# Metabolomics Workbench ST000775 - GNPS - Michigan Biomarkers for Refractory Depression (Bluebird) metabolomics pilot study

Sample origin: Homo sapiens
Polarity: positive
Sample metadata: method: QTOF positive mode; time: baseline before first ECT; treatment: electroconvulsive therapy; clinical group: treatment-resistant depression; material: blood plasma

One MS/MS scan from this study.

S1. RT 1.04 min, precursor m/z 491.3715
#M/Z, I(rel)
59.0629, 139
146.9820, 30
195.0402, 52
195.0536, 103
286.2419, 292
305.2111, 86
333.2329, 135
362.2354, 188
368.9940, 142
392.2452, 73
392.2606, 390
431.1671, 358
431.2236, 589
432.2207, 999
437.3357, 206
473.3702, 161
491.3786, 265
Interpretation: Ion formula probably C30H51O5+.
